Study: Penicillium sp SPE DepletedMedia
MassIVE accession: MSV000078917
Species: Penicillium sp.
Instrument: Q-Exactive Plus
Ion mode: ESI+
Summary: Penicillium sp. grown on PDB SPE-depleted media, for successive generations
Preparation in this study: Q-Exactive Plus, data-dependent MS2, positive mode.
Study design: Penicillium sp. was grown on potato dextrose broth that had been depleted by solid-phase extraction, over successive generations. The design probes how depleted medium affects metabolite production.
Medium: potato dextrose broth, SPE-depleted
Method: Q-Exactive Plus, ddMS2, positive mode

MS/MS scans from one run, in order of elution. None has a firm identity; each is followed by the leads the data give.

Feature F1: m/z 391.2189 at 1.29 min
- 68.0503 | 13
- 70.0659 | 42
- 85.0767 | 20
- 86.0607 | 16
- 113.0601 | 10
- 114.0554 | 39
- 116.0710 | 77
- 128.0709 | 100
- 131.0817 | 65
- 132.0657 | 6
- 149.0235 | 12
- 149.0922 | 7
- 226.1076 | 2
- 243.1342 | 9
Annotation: Fragments with one fitting formula: 149.0922 C5H13N2O3+, 149.0235 C8H5O3+, 132.0657 C5H10NO3+, 131.0817 C5H11N2O2+, 128.0709 C6H10NO2+, 116.0710 C5H10NO2+, 114.0554 C5H8NO2+, 113.0601 C6H9O2+, 86.0607 C4H8NO+, 85.0767 C4H9N2+, 70.0659 C4H8N+, 68.0503 C4H6N+.

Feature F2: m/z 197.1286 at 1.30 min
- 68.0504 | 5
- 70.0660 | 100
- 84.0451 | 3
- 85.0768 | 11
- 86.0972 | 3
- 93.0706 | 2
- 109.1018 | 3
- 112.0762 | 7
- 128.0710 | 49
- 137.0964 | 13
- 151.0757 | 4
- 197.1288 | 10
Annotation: Fragments with one fitting formula: 137.0964 C9H13O+, 128.0710 C6H10NO2+, 112.0762 C6H10NO+, 85.0768 C4H9N2+.

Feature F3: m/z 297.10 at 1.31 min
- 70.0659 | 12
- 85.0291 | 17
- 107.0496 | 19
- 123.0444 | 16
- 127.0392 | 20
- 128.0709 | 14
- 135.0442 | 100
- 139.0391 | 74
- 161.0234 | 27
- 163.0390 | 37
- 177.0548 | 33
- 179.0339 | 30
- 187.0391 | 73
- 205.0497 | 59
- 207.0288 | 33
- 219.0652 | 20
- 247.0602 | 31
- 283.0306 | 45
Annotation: Probably not a sample metabolite as such: calcium adduct ion, CaC11H19N3O4+.

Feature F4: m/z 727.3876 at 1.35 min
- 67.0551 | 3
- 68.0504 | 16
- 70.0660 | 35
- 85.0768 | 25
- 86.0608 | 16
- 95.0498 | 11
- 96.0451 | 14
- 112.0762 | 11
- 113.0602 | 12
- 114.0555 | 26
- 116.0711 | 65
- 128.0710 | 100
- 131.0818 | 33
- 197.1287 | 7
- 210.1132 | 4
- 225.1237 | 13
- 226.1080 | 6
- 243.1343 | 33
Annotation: Fragments with one fitting formula: 131.0818 C5H11N2O2+, 128.0710 C6H10NO2+, 116.0711 C5H10NO2+, 114.0555 C5H8NO2+, 113.0602 C6H9O2+, 112.0762 C6H10NO+, 96.0451 C5H6NO+, 95.0498 C6H7O+, 86.0608 C4H8NO+, 85.0768 C4H9N2+.

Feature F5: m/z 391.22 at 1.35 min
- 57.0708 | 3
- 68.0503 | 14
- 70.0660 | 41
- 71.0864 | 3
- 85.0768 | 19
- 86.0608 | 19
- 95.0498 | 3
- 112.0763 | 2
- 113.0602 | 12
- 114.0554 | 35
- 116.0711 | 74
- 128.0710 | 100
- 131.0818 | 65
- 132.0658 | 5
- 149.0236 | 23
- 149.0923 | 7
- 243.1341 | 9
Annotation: Fragments with one fitting formula: 149.0923 C5H13N2O3+, 132.0658 C5H10NO3+, 131.0818 C5H11N2O2+, 128.0710 C6H10NO2+, 116.0711 C5H10NO2+, 114.0554 C5H8NO2+, 113.0602 C6H9O2+, 86.0608 C4H8NO+, 85.0768 C4H9N2+.

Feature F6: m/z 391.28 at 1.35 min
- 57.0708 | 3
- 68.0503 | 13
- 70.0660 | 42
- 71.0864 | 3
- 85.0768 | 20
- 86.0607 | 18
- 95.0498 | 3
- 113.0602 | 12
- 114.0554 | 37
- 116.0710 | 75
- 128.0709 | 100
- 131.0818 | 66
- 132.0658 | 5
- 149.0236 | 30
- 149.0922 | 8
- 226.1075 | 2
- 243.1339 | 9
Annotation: Fragments with one fitting formula: 149.0922 C5H13N2O3+, 132.0658 C5H10NO3+, 131.0818 C5H11N2O2+, 128.0709 C6H10NO2+, 116.0710 C5H10NO2+, 114.0554 C5H8NO2+, 113.0602 C6H9O2+, 86.0607 C4H8NO+, 85.0768 C4H9N2+, 70.0660 C4H8N+, 68.0503 C4H6N+.

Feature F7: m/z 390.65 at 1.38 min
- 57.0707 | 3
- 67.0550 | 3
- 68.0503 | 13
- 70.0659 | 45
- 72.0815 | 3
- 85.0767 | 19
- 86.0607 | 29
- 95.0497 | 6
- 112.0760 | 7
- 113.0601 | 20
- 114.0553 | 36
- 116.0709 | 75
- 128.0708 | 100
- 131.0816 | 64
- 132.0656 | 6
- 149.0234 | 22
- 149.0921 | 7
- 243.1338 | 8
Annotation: Fragments with one fitting formula: 149.0921 C5H13N2O3+, 132.0656 C5H10NO3+, 131.0816 C5H11N2O2+, 128.0708 C6H10NO2+, 116.0709 C5H10NO2+, 114.0553 C5H8NO2+, 113.0601 C6H9O2+, 112.0760 C6H10NO+, 95.0497 C6H7O+, 86.0607 C4H8NO+, 85.0767 C4H9N2+, 70.0659 C4H8N+, 68.0503 C4H6N+.

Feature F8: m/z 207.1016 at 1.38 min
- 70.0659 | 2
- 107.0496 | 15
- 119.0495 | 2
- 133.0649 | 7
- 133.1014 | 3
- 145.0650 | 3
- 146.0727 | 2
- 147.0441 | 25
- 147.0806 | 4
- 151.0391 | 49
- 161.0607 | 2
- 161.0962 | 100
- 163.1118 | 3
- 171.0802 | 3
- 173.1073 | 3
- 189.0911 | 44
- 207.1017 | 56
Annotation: Fragments with one fitting formula: 151.0391 C8H7O3+, 133.0649 C9H9O+, 107.0496 C7H7O+.
